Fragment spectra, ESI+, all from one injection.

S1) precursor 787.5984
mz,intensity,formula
787.602,81,C43H84N2O8P+ precursor
785.590,195,
784.580,162,
783.560,176,
782.567,64,
757.548,94,C41H78N2O8P+ loss of C2H6
756.549,258,C42H79NO8P+ loss of CH5N
735.570,49,C39H80N2O8P+ loss of C4H4
734.581,46,
733.527,59,
724.488,59,
605.557,62,
604.539,66,
603.534,53,
601.498,48,C35H70O5P+
597.492,50,C31H70N2O6P+
573.486,53,
359.255,62,
186.074,62,
185.079,146,
184.073,999,
146.982,122,
Interpretation: Best ion formula, uncertain: C43H84N2O8P+. Elutes at 703 s.

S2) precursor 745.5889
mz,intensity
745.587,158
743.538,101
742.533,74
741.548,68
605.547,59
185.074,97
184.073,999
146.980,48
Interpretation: Best ion formula, uncertain: C41H82N2O7P+. This scan alone may not settle the call. Elutes at 623 s.

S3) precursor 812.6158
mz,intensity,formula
812.616,287,C46H87NO8P+ precursor
810.597,114,
809.591,124,
808.583,129,
756.504,52,
743.419,81,
349.209,158,
185.076,135,
184.074,999,
146.983,101,
105.070,51,C8H9+
Interpretation: Ion C46H87NO8P+, likely [M+H]+ of C46H86NO8P; structure open. Likely class: Glycerophospholipids. Elutes at 591 s.

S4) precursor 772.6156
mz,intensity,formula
772.612,117,
770.572,198,
769.485,82,
735.570,58,
734.606,51,C41H85NO7P+ loss of C3H2
185.076,149,
184.074,999,
146.980,159,
Interpretation: Probably PC O-36:2, C44H86NO7P, as [M+H]+. Elutes at 957 s.

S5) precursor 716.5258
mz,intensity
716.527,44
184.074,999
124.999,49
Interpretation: Ion C39H75NO8P+, likely [M+H]+ of C39H74NO8P; structure open. Elutes at 717 s.

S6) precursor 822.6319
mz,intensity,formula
822.632,144,C48H89NO7P+ precursor
820.617,190,
819.617,73,
818.508,55,
810.618,54,
756.550,149,
650.519,54,
573.482,66,
551.502,57,C35H67O4+
185.073,82,
184.073,999,
146.983,170,
125.000,73,
Interpretation: Ion C48H89NO7P+, likely [M+H]+ of C48H88NO7P; structure open. This scan alone may not settle the call. Elutes at 701 s.

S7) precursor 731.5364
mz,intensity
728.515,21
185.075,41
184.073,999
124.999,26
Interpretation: Best ion formula, uncertain: C39H76N2O8P+. Elutes at 753 s.

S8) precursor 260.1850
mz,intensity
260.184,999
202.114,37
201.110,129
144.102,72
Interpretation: Best ion formula, uncertain: C13H26NO4+. This scan alone may not settle the call. Elutes at 222 s.

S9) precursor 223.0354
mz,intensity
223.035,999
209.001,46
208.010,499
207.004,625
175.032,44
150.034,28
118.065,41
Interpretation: Tentative formulas, best first: C9H7N2O5+ 0.58. The first would be C9H6N2O5 as [M+H]+. Elutes at 189 s.

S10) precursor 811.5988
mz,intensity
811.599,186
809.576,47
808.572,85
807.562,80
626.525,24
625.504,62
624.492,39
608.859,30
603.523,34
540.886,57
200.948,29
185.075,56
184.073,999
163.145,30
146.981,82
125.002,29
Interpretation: Tentatively the lipid PC 38:4 (C46H84NO8P, [M+H]+). What was isolated is the M+1 isotope of that ion. Elutes at 640 s.

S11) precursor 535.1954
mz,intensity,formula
519.173,36,
518.169,134,C23H28N5O7S+ loss of NH3
376.091,42,
359.123,75,
348.088,35,
302.117,53,
274.122,52,
160.044,193,C6H10NO2S+
144.084,140,
143.081,999,C6H11N2O2+
115.051,98,C4H7N2O2+
Interpretation: Likely piperacillin, CCN1CCN(C(=O)NC(C(=O)NC2C(=O)N3C2SC(C)(C)C3C(=O)O)c2ccccc2)C(=O)C1=O or a close isomer (C23H27N5O7S, [M+NH4]+). Likely class: Carboxylic acids and derivatives. Elutes at 296 s.
Chance of each structure for C23H27N5O7S [M+NH4]+: piperacillin, CCN1CCN(C(=O)NC(C(=O)NC2C(=O)N3C2SC(C)(C)C3C(=O)O)c2ccccc2)C(=O)C1=O: 0.80; CCN1CCN(C(=O)N2C(=O)C(C3NC(C(=O)O)C(C)(C)S3)NC(=O)C2c2ccccc2)C(=O)C1=O: 0.04; not listed: 0.16

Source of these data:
Organism: Homo sapiens
MS platform: maXis
Study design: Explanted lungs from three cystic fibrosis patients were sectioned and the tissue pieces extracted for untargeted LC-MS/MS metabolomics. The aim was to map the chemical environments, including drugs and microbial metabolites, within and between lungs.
Material: lung tissue
Extract: ethyl acetate:methanol:water 2:2:1
Clinical group: cystic fibrosis
Project: Cystic Fibrosis Human lung tissue
Keywords: cystic fibrosis, human tissue, lung
